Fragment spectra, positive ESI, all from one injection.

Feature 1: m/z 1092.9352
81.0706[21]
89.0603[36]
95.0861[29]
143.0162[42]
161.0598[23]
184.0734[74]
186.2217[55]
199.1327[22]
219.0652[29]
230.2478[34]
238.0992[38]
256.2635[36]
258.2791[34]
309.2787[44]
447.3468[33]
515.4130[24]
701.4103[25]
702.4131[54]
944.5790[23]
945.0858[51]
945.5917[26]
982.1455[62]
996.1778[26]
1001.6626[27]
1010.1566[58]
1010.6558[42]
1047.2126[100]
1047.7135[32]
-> Low-mass fragments fit 95.0861 C7H11+, 89.0603 C4H9O2+, 81.0706 C6H9+. Commonly read as 89.0603 (polyethylene glycol unit), though other structures fit. Collision energy 25.

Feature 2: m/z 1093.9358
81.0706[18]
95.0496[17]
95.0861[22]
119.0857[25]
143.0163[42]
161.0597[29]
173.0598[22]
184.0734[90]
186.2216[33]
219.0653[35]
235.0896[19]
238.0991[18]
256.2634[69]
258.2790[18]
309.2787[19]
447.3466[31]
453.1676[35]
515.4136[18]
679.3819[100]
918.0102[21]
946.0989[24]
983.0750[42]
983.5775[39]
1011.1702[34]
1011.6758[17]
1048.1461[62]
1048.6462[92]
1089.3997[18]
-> Low-mass fragments fit 95.0861 C7H11+, 95.0496 C6H7O+, 81.0706 C6H9+. Collision energy 25.

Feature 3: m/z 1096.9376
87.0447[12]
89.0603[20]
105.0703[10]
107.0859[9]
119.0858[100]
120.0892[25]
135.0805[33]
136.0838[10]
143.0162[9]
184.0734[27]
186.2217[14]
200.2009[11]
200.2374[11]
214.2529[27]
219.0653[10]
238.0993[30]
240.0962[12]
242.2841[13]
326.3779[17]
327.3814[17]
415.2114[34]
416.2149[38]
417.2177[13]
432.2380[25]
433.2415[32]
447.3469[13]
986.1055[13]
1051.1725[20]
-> Low-mass fragments fit 107.0859 C8H11+, 105.0703 C8H9+, 89.0603 C4H9O2+, 87.0447 C4H7O2+. Commonly read as 89.0603 (polyethylene glycol unit), though other structures fit. Collision energy 25.

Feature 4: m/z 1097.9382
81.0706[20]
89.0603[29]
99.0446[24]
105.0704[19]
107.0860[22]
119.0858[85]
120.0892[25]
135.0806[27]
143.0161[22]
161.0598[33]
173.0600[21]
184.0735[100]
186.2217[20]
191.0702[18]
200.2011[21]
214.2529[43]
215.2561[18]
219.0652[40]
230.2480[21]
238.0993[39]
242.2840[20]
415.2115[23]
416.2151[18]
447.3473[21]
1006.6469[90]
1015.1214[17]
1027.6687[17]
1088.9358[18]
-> Low-mass fragments fit 107.0860 C8H11+, 105.0704 C8H9+, 99.0446 C5H7O2+, 89.0603 C4H9O2+, 81.0706 C6H9+. Commonly read as 89.0603 (polyethylene glycol unit), though other structures fit. Collision energy 25.

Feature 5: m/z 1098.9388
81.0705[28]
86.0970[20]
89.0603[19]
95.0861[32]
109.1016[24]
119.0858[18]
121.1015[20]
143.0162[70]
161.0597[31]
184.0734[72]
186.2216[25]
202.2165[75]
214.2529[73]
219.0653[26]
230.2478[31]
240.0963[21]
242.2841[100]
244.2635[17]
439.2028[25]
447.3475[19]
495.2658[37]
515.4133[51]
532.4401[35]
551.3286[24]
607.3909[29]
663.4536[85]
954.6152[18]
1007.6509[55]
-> Low-mass fragments fit 109.1016 C8H13+, 95.0861 C7H11+, 89.0603 C4H9O2+, 86.0970 C5H12N+, 81.0705 C6H9+. Commonly read as 89.0603 (polyethylene glycol unit), though other structures fit. Collision energy 25.

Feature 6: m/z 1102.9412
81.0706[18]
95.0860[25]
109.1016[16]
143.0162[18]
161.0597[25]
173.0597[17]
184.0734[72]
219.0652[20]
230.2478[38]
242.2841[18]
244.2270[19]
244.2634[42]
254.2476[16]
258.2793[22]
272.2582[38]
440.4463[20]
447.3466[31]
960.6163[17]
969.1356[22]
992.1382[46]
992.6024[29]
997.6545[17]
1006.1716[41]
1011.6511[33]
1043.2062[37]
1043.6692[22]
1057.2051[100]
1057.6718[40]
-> Low-mass fragments fit 109.1016 C8H13+, 95.0860 C7H11+, 81.0706 C6H9+. Collision energy 25.

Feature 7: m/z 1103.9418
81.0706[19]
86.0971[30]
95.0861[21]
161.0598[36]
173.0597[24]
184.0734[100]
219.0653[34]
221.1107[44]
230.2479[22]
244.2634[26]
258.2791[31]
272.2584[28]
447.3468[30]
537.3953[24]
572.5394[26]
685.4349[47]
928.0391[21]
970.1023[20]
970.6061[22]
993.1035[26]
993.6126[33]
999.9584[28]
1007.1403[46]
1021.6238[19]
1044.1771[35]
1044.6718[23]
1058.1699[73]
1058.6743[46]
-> Low-mass fragments fit 95.0861 C7H11+, 86.0971 C5H12N+, 81.0706 C6H9+. Collision energy 25.

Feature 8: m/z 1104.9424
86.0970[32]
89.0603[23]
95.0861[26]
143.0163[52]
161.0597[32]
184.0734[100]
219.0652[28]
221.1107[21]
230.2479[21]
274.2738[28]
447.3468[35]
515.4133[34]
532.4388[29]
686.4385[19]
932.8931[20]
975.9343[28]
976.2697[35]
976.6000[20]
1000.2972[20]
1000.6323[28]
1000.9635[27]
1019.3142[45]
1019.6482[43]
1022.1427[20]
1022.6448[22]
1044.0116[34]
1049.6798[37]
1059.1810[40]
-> Low-mass fragments fit 95.0861 C7H11+, 89.0603 C4H9O2+, 86.0970 C5H12N+. Commonly read as 89.0603 (polyethylene glycol unit), though other structures fit. Collision energy 25.

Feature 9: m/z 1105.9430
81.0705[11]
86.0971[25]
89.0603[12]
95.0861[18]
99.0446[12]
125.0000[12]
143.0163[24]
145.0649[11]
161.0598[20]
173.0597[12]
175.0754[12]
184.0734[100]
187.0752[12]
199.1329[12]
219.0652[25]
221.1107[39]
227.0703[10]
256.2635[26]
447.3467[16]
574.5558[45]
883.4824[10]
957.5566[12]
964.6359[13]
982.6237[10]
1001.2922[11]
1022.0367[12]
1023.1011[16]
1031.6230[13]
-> Low-mass fragments fit 99.0446 C5H7O2+, 95.0861 C7H11+, 89.0603 C4H9O2+, 86.0971 C5H12N+, 81.0705 C6H9+. Collision energy 25.

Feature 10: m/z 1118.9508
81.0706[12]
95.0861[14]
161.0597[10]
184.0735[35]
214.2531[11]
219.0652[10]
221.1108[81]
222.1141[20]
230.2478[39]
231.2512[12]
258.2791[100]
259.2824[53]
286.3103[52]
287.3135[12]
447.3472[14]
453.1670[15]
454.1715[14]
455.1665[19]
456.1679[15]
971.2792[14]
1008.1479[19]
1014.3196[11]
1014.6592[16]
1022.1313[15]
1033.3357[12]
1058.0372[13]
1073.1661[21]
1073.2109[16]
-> Low-mass fragments fit 95.0861 C7H11+, 81.0706 C6H9+. Collision energy 25.

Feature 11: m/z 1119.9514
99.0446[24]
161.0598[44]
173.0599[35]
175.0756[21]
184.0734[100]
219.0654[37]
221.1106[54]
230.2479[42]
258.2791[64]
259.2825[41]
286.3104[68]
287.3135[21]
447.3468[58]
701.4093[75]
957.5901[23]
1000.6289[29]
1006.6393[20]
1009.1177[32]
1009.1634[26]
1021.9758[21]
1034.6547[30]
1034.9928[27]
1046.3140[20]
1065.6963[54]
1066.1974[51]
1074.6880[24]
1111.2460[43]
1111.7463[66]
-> Low-mass fragments fit 99.0446 C5H7O2+. Collision energy 25.

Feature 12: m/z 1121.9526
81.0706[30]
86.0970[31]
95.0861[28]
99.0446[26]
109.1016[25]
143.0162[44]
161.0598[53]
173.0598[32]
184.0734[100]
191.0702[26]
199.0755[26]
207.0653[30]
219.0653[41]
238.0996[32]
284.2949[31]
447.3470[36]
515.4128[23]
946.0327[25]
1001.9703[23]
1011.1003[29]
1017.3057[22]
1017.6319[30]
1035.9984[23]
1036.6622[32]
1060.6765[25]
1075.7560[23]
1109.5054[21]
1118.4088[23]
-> Low-mass fragments fit 109.1016 C8H13+, 99.0446 C5H7O2+, 95.0861 C7H11+, 86.0970 C5H12N+, 81.0706 C6H9+. Collision energy 25.

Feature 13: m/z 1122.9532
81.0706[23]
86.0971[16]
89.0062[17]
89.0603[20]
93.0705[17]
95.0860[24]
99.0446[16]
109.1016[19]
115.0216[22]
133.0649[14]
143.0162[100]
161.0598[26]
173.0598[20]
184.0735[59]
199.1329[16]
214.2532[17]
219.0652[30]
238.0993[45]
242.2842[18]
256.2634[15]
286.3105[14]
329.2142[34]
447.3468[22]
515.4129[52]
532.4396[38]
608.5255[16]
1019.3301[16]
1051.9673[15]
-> Low-mass fragments fit 109.1016 C8H13+, 99.0446 C5H7O2+, 95.0860 C7H11+, 93.0705 C7H9+, 89.0603 C4H9O2+, 86.0971 C5H12N+, 81.0706 C6H9+. Commonly read as 89.0603 (polyethylene glycol unit), though other structures fit. Collision energy 25.

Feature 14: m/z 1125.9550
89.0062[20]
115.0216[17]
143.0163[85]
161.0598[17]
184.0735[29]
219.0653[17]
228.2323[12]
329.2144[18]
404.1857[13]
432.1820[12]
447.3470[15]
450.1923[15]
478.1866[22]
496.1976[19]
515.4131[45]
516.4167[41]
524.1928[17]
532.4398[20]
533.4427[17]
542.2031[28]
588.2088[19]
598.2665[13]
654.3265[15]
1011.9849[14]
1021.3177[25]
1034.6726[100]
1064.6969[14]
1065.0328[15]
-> Unknown. Collision energy 25.

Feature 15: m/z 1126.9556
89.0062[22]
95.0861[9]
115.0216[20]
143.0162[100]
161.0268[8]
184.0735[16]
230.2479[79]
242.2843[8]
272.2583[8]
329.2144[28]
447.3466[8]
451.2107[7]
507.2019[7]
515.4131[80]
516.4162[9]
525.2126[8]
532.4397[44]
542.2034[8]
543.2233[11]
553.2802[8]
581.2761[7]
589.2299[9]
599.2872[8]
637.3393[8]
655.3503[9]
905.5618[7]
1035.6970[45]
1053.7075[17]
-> Low-mass fragments fit 95.0861 C7H11+. Collision energy 25.

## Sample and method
Organism: Mus musculus
MS platform: Thermo Q Exactive Plus Orbitrap
Sample: material: liver; treatment: vehicle (PBS); time: 12 weeks; chromatography: None (Direct infusion); condition: PBS; sample source: Liver
Project: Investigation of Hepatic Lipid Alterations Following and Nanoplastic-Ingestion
